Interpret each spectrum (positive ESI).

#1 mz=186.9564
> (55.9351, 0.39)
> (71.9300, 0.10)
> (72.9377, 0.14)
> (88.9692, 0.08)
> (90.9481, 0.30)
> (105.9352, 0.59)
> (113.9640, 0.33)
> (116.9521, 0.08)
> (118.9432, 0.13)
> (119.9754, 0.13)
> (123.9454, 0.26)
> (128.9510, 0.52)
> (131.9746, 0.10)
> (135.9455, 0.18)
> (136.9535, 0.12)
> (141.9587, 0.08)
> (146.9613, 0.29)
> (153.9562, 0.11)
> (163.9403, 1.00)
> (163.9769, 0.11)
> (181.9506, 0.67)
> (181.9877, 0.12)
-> Reads as inorganic or metal-containing ion. RT 392 s.

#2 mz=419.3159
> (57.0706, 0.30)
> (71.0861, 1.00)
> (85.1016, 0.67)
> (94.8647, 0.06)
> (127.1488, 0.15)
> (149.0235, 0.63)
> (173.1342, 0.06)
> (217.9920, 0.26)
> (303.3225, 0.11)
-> Ion C26H43O4+, likely [M+H]+ of C26H42O4; structure open. Class: Benzene and substituted derivatives. RT 393 s.
Ranked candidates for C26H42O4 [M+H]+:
  0.30 Diisononyl phthalate, CC(C)CCCCCCOC(=O)c1ccccc1C(=O)OCCCCCCC(C)C
  0.05 Bis(3,5,5-trimethylhexyl) phthalate, CC(CCOC(=O)c1ccccc1C(=O)OCCC(C)CC(C)(C)C)CC(C)(C)C
  0.03 bis(2,4-dimethylheptyl) benzene-1,2-dicarboxylate, CCCC(C)CC(C)COC(=O)c1ccccc1C(=O)OCC(C)CC(C)CCC
  0.62 not listed
Peaks:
  57.0706 C4H9+
  71.0861 C5H11+
  85.1016 C6H13+
  127.1488 C9H19+
  149.0235 C8H5O3+

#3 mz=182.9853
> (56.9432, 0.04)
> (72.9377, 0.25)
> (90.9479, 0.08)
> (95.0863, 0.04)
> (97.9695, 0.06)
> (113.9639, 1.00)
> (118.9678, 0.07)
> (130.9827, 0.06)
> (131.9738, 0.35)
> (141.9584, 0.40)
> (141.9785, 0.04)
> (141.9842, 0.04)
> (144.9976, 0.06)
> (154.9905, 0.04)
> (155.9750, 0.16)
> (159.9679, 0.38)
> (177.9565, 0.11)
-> Reads as inorganic or metal-containing ion. RT 394 s.

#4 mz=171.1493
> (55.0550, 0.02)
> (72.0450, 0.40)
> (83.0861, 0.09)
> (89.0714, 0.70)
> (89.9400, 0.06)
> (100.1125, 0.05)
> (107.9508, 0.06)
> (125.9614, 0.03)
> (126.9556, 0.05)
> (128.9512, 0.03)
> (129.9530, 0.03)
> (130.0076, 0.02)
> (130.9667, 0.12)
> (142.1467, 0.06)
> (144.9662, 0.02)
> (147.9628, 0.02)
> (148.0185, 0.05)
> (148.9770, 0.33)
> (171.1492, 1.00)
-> Tentatively 3-Cyclohexyl-1,1-dimethylurea, CN(C)C(=O)NC1CCCCC1 (C9H18N2O, [M+H]+). RT 395 s.
Ranked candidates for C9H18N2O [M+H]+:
  0.58 3-Cyclohexyl-1,1-dimethylurea, CN(C)C(=O)NC1CCCCC1
  0.42 not listed
Peaks:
  72.0450 C3H6NO+
  83.0861 C6H11+
  89.0714 C3H9N2O+
  100.1125 C6H14N+
  171.1492 C9H19N2O+ precursor

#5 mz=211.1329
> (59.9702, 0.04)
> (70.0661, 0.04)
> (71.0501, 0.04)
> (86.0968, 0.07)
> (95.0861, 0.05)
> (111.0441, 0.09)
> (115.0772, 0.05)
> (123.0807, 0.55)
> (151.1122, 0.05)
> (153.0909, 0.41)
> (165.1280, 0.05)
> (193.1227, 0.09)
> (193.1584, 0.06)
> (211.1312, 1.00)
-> Losses from the precursor: H2O to 193.1227. By mass alone: 151.1122 C10H15O+, 123.0807 C8H11O+, 111.0441 C6H7O2+, 86.0968 C5H12N+. Formula: undetermined. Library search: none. RT 395 s.

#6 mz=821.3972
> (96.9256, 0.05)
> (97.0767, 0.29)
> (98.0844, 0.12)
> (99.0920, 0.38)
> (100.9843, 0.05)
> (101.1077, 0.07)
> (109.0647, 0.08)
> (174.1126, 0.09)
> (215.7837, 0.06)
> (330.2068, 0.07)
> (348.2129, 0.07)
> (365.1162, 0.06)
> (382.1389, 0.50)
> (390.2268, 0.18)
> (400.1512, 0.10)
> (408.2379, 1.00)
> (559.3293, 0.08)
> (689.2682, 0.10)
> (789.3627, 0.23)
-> Tentatively COC1C=COC2(C)Oc3c(C)c(O)c4c(c3C2=O)C(=O)C(C=NN2CCN(C)CC2)=C(NC(=O)C(C)=CC=CC(C)C(O)C(C)C(O)C(C)C(OC(C)=O)C1C)C4=O or a related isomer (C43H56N4O12, [M+H]+). RT 397 s.
Ranked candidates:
  0.39 COC1C=COC2(C)Oc3c(C)c(O)c4c(c3C2=O)C(=O)C(C=NN2CCN(C)CC2)=C(NC(=O)C(C)=CC=CC(C)C(O)C(C)C(O)C(C)C(OC(C)=O)C1C)C4=O as [M+H]+
  0.06 COC(C=COC1(C)Oc2c(C)c(O)c3c(c2C1=O)C(O)=C(C=NN1CCN(C)CC1)C(=O)C3=O)C(C)C(OC(C)=O)C(C)C(O)C(C)C(O)C(C)C=CC=C(C)C(N)=O as [M+H-H2O]+
  0.55 not listed
Peaks:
  97.0767 C5H9N2+
  99.0920 C5H11N2+
  101.1077 C5H13N2+
  109.0647 C7H9O+
  174.1126 C8H16NO3+
  330.2068 C20H28NO3+
  348.2129 C15H30N3O6+
  382.1389 C20H20N3O5+
  400.1512 C20H22N3O6+
  408.2379 C22H34NO6+
  559.3293 C33H43N4O4+

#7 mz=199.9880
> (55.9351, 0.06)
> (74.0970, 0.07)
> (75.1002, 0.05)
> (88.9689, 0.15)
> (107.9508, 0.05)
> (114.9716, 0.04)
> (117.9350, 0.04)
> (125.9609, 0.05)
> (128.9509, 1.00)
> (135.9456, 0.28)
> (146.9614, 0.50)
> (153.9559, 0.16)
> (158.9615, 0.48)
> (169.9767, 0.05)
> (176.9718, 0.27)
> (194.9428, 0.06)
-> Reads as inorganic or metal-containing ion. RT 398 s.

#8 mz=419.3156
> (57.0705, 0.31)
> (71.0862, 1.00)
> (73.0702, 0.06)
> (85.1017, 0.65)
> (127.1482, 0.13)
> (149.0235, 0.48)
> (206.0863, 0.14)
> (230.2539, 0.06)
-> Ion C26H43O4+, likely [M+H]+ of C26H42O4; structure open. Class: Benzene and substituted derivatives. RT 398 s.
Ranked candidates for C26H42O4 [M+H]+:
  0.30 Diisononyl phthalate, CC(C)CCCCCCOC(=O)c1ccccc1C(=O)OCCCCCCC(C)C
  0.05 Bis(3,5,5-trimethylhexyl) phthalate, CC(CCOC(=O)c1ccccc1C(=O)OCCC(C)CC(C)(C)C)CC(C)(C)C
  0.03 bis(2,4-dimethylheptyl) benzene-1,2-dicarboxylate, CCCC(C)CC(C)COC(=O)c1ccccc1C(=O)OCC(C)CC(C)CCC
  0.62 not listed
Peaks:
  57.0705 C4H9+
  71.0862 C5H11+
  85.1017 C6H13+
  127.1482 C9H19+
  149.0235 C8H5O3+

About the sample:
Instrument: Q Exactive HF
Study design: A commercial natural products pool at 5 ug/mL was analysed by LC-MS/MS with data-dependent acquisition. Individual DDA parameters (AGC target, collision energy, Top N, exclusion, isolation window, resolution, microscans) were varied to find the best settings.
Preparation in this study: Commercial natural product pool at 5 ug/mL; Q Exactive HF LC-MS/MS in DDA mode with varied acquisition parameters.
Dose: 5 ug/mL
Material: commercial natural products pool
Method: DDA, NCE 20
Title: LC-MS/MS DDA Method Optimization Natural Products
